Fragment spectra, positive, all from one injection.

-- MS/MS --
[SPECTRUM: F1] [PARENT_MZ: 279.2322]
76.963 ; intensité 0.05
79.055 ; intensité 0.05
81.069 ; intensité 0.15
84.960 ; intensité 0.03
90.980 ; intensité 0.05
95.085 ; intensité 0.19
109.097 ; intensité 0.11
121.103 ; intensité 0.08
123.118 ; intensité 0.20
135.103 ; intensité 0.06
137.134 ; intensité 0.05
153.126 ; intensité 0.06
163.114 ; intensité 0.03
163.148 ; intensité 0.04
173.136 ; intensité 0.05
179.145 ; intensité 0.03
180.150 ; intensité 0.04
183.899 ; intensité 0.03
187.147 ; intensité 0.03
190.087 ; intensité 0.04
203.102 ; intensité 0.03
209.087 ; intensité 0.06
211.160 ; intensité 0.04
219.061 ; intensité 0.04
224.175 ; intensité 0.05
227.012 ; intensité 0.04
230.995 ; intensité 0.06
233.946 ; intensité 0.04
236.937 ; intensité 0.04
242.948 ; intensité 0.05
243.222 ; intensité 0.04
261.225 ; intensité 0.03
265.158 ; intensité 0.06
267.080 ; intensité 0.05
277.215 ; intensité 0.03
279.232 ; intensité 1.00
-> Composition C18H31O2+; not identified further. tR 8.9 min.

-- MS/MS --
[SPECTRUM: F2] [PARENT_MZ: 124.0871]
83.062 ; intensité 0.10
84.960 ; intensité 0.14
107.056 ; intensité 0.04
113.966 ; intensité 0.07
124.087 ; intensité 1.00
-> Best ion formula, uncertain: C6H10N3+. tR 9.0 min.

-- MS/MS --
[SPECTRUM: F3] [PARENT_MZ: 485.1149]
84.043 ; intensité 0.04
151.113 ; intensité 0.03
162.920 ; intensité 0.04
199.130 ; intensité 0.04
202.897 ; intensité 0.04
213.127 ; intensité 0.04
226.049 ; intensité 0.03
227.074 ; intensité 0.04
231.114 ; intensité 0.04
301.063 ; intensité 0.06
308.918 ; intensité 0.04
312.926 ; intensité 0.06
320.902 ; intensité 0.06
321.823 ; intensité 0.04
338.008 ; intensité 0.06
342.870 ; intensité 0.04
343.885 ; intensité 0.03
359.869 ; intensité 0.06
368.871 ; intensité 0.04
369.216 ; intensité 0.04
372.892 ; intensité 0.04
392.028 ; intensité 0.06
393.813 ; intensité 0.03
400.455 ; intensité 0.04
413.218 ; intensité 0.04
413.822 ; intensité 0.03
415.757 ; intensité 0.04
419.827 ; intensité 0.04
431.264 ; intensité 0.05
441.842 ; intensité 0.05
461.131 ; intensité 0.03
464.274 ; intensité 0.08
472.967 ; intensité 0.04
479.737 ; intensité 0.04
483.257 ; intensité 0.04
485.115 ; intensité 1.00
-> Best ion formula, uncertain: C23H21F3N2NaO3S+. This ion alone may not settle the call. tR 9.1 min.

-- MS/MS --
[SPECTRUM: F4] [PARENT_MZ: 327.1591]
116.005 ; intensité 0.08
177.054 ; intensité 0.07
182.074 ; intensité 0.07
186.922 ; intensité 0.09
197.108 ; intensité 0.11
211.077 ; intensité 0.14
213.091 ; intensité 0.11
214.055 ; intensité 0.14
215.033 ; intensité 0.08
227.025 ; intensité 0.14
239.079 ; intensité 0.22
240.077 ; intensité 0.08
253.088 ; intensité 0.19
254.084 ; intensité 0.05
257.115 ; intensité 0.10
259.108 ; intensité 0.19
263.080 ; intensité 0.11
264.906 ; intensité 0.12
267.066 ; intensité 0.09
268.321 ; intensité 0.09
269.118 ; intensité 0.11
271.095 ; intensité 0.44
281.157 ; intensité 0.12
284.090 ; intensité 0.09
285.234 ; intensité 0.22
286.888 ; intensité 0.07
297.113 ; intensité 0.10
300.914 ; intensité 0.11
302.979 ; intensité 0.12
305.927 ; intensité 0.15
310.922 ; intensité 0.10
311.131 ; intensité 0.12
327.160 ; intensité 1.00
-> Best ion formula, uncertain: C20H23O4+. tR 9.1 min.

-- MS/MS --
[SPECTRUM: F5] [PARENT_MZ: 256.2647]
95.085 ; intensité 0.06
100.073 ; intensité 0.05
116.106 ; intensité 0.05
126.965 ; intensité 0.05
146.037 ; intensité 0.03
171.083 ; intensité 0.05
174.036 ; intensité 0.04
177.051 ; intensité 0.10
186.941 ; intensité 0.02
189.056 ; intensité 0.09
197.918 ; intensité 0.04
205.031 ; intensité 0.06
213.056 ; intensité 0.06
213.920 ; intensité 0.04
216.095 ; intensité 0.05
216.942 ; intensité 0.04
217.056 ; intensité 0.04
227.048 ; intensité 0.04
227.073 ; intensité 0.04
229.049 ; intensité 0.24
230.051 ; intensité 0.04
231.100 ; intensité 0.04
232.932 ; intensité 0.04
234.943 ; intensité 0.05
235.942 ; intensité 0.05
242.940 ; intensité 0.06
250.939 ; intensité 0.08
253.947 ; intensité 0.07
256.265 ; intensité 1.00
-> Best ion formula, uncertain: C16H34NO+. This scan alone may not settle the call. tR 9.1 min.

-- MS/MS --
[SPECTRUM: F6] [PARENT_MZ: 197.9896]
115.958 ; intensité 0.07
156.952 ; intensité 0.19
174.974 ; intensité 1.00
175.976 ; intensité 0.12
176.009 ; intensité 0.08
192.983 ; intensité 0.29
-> Reads as inorganic or metal-containing ion. tR 9.2 min.

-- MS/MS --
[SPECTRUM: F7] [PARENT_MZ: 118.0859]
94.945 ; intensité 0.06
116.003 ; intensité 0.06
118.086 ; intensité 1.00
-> Best ion formula, uncertain: C5H12NO2+. This scan alone may not settle the call. tR 9.2 min.

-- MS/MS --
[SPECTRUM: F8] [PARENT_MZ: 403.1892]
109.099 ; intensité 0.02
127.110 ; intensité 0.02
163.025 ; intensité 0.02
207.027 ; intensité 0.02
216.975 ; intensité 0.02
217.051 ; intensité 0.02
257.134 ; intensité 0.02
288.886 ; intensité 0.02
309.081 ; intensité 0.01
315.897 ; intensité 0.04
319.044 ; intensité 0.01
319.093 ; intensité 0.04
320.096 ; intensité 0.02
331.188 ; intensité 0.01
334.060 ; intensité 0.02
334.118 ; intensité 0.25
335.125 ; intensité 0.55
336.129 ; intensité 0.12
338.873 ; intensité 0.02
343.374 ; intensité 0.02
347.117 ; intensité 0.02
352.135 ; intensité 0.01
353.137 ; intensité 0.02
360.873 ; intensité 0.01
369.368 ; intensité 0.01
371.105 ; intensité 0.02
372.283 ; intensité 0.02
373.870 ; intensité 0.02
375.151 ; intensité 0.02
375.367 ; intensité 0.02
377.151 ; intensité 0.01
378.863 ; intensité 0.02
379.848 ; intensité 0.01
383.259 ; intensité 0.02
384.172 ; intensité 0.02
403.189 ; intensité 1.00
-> C24H28NaO4+; most likely C24H28O4 as [M+Na]+. No structure assigned. This ion alone may not settle the call. tR 9.3 min.
Annotated peaks: 319.093 C18H16NaO4+; 335.125 C19H20NaO4+; 403.189 C24H28NaO4+ (precursor)

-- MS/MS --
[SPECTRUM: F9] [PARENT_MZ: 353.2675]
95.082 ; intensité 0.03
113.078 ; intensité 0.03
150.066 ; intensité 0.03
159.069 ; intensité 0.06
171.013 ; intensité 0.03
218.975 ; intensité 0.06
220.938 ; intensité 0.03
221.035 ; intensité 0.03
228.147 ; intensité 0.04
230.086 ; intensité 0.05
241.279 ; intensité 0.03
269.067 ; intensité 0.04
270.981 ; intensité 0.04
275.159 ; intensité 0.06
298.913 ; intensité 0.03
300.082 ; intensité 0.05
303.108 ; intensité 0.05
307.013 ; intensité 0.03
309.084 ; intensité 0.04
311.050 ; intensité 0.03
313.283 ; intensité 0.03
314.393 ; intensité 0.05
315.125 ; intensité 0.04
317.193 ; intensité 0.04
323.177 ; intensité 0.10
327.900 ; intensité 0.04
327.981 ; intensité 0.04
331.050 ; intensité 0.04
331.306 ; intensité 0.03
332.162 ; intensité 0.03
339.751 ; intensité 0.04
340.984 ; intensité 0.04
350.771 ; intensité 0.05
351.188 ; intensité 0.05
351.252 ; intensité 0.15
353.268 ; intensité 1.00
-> Composition C19H38NaO4+; not identified further. This ion alone may not settle the call. tR 9.3 min.

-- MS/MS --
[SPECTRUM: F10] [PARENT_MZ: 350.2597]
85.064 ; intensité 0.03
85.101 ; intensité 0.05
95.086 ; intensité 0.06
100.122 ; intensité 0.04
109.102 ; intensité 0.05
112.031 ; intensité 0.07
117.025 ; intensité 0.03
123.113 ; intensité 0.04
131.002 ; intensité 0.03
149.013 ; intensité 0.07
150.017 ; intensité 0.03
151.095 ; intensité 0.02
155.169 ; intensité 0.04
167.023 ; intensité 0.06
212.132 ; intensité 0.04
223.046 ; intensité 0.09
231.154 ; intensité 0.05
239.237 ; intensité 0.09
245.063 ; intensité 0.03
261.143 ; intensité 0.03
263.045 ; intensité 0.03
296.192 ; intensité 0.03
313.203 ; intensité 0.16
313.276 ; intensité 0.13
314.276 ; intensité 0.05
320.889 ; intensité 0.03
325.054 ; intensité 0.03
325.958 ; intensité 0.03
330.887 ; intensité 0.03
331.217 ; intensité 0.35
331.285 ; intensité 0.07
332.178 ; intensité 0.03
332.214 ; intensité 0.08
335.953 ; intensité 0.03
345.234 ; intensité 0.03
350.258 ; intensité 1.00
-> By mass alone: 109.102 C8H13+, 95.086 C7H11+, 85.101 C6H13+. tR 9.3 min.

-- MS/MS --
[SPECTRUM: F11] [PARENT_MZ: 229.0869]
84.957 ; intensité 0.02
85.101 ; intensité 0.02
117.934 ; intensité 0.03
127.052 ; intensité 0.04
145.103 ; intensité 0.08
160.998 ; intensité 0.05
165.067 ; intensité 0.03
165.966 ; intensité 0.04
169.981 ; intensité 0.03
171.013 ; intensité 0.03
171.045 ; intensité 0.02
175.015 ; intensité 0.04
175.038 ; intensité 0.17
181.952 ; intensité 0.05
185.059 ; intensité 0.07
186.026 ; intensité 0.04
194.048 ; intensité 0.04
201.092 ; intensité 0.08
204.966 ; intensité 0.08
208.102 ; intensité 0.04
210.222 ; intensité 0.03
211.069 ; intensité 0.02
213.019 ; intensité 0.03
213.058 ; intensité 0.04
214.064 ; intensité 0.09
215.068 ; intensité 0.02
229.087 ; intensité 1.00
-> Best ion formula, uncertain: C14H13O3+. tR 9.4 min.

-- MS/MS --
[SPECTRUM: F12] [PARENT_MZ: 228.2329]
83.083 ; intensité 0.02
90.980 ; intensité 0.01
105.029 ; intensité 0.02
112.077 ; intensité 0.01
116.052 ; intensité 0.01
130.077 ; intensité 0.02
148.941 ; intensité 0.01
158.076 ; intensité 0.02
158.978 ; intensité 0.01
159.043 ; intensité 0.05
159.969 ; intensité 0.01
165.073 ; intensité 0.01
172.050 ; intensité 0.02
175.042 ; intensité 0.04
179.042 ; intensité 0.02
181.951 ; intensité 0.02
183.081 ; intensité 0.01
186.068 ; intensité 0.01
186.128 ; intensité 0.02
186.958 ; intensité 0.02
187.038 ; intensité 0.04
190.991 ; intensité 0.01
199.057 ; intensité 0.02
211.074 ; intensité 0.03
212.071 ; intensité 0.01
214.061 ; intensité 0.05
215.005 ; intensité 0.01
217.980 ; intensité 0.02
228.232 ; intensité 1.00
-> Best ion formula, uncertain: C14H30NO+. This scan alone may not settle the call. tR 9.5 min.

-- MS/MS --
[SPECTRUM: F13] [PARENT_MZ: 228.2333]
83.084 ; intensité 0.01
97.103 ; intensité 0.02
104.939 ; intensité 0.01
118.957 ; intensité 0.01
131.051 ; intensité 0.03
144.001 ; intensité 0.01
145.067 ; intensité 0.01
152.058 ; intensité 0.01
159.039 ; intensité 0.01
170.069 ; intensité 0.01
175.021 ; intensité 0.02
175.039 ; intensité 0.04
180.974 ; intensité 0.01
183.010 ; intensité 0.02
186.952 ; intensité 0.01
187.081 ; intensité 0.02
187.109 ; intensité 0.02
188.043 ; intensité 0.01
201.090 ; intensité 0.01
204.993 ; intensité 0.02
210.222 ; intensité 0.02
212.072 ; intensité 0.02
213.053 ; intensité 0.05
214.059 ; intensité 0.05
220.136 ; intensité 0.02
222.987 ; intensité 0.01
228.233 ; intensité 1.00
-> Composition C14H30NO+; not identified further. This scan alone may not settle the call. tR 9.5 min.

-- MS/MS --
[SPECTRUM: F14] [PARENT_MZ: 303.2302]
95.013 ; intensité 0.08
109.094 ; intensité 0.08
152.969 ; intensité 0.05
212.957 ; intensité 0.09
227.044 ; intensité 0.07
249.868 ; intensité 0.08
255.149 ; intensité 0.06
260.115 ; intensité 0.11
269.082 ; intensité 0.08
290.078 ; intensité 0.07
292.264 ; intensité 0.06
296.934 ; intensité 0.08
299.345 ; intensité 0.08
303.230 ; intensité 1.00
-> Composition C18H32NaO2+; not identified further. This ion alone may not settle the call. tR 9.6 min.

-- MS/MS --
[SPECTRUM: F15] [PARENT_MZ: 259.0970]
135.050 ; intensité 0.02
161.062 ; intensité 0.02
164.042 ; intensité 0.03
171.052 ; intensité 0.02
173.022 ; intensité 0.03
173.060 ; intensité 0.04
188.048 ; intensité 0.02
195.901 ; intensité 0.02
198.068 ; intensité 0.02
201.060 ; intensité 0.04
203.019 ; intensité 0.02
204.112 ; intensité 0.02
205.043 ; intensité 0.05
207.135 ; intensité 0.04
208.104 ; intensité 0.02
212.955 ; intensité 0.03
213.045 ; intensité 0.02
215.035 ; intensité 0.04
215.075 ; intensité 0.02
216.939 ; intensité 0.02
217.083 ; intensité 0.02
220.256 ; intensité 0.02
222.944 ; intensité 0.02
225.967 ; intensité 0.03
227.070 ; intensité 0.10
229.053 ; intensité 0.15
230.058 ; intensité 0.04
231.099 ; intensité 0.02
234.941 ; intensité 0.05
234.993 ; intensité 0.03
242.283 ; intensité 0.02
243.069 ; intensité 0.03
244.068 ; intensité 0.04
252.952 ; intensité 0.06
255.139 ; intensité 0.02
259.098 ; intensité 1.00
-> Best ion formula, uncertain: C15H15O4+. tR 9.6 min.

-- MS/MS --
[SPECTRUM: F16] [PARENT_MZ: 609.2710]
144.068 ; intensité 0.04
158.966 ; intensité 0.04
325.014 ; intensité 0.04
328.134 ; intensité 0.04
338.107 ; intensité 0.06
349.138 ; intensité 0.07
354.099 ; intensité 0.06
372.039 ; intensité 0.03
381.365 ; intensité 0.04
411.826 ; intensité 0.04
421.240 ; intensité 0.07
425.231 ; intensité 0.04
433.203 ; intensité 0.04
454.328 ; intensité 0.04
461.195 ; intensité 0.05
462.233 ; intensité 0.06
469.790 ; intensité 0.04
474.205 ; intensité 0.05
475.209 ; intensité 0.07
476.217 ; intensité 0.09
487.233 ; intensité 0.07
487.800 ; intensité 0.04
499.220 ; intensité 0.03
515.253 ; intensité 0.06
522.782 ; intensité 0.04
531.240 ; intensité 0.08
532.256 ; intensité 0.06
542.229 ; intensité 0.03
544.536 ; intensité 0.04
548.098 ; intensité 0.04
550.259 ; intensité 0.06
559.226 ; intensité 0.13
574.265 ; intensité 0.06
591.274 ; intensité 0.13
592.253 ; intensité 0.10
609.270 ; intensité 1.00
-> Best ion formula, uncertain: C35H37N4O6+. This scan alone may not settle the call. tR 9.6 min.
Annotated peaks: 328.134 C22H18NO2+; 354.099 C19H16NO6+; 499.220 C30H31N2O5+; 515.253 C31H35N2O5+; 531.240 C33H31N4O3+; 542.229 C31H32N3O6+; 609.270 C35H37N4O6+ (precursor)

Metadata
Organism or sample type: Citrus sinensis
Acquired on: maXis 4G
Preparation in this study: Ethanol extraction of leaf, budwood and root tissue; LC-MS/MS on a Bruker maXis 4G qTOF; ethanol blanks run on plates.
Setting: orchard grove
Strain: Hamlin scion
Extract: ethanol
Disease rating: 5
Health: Sick
Material: Budwood
Genotype: rootstock Swingle
Project: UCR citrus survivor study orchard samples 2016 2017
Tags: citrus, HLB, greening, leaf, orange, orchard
